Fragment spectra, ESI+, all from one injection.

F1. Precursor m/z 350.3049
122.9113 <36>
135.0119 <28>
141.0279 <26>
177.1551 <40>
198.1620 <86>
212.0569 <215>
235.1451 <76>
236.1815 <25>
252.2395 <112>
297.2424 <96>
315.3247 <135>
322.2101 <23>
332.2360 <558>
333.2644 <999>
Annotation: Ion formula probably C22H40NO2+. Some main peaks are unassigned, so the spectrum may be mixed. Retention 85.8 min. Collision energy 35.

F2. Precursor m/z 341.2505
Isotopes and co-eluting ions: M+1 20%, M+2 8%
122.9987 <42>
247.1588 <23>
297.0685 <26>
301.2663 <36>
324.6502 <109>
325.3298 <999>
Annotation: Ion formula probably C20H37O2S+. This scan alone may not settle the call. Some main peaks are unassigned, so the spectrum may be mixed. Retention 85.8 min. Collision energy 35.

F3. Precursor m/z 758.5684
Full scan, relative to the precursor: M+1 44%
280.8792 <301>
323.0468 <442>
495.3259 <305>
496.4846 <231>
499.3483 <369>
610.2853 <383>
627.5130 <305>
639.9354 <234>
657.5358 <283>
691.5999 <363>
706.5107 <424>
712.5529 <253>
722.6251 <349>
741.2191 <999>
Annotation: Ion formula probably C42H81NO8P+. Some main peaks are unassigned, so the spectrum may be mixed. Retention 83.6 min. Collision energy 35.

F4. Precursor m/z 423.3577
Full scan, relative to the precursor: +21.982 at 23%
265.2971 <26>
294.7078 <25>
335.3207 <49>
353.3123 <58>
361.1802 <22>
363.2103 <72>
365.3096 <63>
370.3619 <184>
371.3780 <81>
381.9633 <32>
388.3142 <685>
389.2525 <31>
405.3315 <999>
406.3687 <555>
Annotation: Ion formula probably C25H47N2O3+. This scan alone may not settle the call. Some main peaks are unassigned, so the spectrum may be mixed. Retention 86.1 min. Collision energy 35.

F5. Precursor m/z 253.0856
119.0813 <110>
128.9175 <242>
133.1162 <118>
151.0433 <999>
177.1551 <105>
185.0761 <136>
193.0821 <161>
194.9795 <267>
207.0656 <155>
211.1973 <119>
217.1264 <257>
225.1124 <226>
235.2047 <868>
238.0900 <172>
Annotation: No annotation. Retention 84.6 min. Collision energy 35.

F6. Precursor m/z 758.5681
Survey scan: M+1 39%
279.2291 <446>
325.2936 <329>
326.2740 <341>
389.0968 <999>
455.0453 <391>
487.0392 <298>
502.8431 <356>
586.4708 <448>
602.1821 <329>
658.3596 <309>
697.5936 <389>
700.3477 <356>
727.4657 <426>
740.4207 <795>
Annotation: Ion formula probably C42H81NO8P+. This scan alone may not settle the call. Some main peaks are unassigned, so the spectrum may be mixed. Retention 84.8 min. Collision energy 35.

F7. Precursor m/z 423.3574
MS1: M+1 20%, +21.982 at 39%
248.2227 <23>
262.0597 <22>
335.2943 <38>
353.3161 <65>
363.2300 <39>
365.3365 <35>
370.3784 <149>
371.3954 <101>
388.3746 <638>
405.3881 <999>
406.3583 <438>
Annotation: Ion formula probably C25H47N2O3+. This scan alone may not settle the call. Some main peaks are unassigned, so the spectrum may be mixed. Retention 86.1 min. Collision energy 35.

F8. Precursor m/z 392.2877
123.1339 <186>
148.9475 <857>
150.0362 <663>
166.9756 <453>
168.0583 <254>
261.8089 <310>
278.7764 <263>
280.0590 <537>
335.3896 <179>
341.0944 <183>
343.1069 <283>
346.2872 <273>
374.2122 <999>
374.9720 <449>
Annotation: No confident match or formula. Retention 84.5 min. Collision energy 35.

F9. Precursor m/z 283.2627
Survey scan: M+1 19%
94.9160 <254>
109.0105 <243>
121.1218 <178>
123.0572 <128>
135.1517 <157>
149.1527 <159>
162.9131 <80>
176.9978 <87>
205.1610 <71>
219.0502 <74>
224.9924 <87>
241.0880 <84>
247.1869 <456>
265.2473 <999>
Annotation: Ion formula probably C18H35O2+. Some main peaks are unassigned, so the spectrum may be mixed. Retention 85.3 min. Collision energy 35.

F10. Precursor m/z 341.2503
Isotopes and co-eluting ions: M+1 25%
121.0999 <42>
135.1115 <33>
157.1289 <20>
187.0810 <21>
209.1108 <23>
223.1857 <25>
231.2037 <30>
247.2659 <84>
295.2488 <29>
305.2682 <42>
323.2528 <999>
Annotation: Ion formula probably C20H37O2S+. This scan alone may not settle the call. Some main peaks are unassigned, so the spectrum may be mixed. Retention 85.9 min. Collision energy 35.

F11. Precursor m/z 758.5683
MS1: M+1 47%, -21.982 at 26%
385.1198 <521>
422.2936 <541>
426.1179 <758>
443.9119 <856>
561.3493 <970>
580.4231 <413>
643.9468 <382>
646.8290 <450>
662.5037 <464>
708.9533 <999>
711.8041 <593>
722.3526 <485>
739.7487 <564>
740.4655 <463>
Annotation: Ion formula probably C42H81NO8P+. Some main peaks are unassigned, so the spectrum may be mixed. Retention 85.7 min. Collision energy 35.

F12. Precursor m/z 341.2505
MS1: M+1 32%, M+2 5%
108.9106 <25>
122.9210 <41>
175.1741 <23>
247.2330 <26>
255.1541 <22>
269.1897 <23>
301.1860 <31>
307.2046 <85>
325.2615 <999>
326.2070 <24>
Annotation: Ion formula probably C20H37O2S+. This scan alone may not settle the call. Some main peaks are unassigned, so the spectrum may be mixed. Retention 85.9 min. Collision energy 35.

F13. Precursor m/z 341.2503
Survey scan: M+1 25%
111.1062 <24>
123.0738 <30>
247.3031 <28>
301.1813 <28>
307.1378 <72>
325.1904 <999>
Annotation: Ion formula probably C20H37O2S+. This scan alone may not settle the call. Some main peaks are unassigned, so the spectrum may be mixed. Retention 85.9 min. Collision energy 35.

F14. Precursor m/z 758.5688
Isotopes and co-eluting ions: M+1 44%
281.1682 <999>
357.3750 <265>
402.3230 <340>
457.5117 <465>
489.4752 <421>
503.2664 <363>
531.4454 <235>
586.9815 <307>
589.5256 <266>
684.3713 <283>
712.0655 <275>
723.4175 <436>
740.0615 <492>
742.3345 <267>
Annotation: Ion formula probably C42H81NO8P+. This scan alone may not settle the call. Retention 85.1 min. Collision energy 35.

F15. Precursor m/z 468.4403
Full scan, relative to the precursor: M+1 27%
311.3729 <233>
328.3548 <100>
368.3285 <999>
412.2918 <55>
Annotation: Formula candidates: C29H58NO3+ (score 0.37, explains 42%). Retention 84.4 min. Collision energy 35.

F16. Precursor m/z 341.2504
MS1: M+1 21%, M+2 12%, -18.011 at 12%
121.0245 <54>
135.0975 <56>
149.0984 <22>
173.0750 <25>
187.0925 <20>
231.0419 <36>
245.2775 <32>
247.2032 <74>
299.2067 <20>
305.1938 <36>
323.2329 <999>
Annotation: Ion formula probably C20H37O2S+. This scan alone may not settle the call. Some main peaks are unassigned, so the spectrum may be mixed. Retention 86.0 min. Collision energy 35.

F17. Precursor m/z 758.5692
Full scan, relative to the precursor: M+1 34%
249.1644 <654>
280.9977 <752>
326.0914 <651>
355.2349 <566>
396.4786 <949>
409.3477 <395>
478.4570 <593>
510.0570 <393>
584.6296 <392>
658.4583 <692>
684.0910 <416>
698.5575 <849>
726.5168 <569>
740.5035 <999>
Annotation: Ion formula probably C42H81NO8P+. Retention 83.5 min. Collision energy 35.

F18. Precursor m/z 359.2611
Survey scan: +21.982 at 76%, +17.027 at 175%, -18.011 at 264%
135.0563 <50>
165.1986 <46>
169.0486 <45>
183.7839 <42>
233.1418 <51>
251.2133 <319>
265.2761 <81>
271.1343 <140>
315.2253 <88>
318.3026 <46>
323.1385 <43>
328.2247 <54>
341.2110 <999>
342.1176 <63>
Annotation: Ion formula probably C20H39O3S+. Another ion of the same compound would help confirm this. Some main peaks are unassigned, so the spectrum may be mixed. Retention 85.7 min. Collision energy 35.

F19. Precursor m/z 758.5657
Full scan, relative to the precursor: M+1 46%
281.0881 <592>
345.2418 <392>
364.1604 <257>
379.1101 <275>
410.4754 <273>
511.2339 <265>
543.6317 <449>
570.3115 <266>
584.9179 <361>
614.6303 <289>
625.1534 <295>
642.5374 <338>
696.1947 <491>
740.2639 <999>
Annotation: Ion formula probably C42H81NO8P+. This scan alone may not settle the call. Some main peaks are unassigned, so the spectrum may be mixed. Retention 85.6 min. Collision energy 35.

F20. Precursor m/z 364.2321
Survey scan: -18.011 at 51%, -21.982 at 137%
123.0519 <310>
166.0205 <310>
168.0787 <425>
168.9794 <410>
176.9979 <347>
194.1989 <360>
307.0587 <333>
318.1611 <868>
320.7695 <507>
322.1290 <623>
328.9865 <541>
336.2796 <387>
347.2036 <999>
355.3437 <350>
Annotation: No confident match or formula. Retention 85.0 min. Collision energy 35.

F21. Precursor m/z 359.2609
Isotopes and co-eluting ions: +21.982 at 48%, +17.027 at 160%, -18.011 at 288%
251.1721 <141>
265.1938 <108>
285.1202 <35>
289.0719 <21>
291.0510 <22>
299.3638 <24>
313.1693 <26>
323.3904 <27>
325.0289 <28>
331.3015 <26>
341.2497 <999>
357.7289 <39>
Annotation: Losses from the precursor: H2O to 341.2497. Formula candidates: C20H39O3S+ (score 0.29, explains 30%). Retention 85.3 min. Collision energy 35.

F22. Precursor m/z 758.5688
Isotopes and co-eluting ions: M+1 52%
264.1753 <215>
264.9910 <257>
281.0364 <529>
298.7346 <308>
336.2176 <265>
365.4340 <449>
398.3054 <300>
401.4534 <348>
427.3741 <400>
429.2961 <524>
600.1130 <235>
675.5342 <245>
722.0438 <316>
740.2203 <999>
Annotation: Ion formula probably C42H81NO8P+. Some main peaks are unassigned, so the spectrum may be mixed. Retention 84.2 min. Collision energy 35.

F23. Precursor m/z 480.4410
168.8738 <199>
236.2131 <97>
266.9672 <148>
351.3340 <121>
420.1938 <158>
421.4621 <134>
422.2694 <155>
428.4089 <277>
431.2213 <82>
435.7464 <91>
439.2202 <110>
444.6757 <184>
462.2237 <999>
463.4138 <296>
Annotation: Ion formula probably C30H58NO3+. Some main peaks are unassigned, so the spectrum may be mixed. The spectrum may be mixed. Retention 84.2 min. Collision energy 35.

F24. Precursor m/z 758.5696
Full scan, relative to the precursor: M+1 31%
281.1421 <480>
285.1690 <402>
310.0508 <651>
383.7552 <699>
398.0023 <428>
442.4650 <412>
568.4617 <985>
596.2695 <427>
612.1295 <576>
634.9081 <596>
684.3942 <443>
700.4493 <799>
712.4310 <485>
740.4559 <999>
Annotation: Ion formula probably C42H81NO8P+. Some main peaks are unassigned, so the spectrum may be mixed. Retention 84.6 min. Collision energy 35.

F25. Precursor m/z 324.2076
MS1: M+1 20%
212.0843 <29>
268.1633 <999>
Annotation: Ion formula probably C20H26N3O+. This scan alone may not settle the call. Some main peaks are unassigned, so the spectrum may be mixed. Retention 86.1 min. Collision energy 35.

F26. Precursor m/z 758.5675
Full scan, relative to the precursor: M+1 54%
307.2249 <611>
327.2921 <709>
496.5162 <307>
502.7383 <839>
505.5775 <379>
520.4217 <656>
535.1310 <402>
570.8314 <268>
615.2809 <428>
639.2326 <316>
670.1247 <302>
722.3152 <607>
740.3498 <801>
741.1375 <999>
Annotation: Ion formula probably C42H81NO8P+. This scan alone may not settle the call. Some main peaks are unassigned, so the spectrum may be mixed. Retention 84.2 min. Collision energy 35.

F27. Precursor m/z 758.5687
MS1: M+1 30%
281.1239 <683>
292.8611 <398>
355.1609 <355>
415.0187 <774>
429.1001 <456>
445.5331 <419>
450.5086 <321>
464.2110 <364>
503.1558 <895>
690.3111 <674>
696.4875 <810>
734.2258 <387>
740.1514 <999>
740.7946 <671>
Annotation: Ion formula probably C42H81NO8P+. Some main peaks are unassigned, so the spectrum may be mixed. Retention 86.1 min. Collision energy 35.

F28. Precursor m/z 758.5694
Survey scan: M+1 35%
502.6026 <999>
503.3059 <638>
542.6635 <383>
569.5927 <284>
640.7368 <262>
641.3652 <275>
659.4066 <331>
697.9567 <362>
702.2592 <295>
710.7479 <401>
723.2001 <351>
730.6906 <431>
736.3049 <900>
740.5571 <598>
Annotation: Ion formula probably C42H81NO8P+. Some main peaks are unassigned, so the spectrum may be mixed. Retention 85.2 min. Collision energy 35.

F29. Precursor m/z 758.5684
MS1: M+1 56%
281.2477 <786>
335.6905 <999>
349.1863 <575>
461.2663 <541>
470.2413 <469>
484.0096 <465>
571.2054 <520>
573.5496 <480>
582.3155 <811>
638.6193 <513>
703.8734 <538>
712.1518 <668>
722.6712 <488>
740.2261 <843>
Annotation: Ion formula probably C42H81NO8P+. This scan alone may not settle the call. Some main peaks are unassigned, so the spectrum may be mixed. Retention 86.2 min. Collision energy 35.

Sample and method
Acquired on: LTQ-FT (Thermo Fisher Scientific)
Sample: blank injection
Data set: LC-MS analysis of parsley
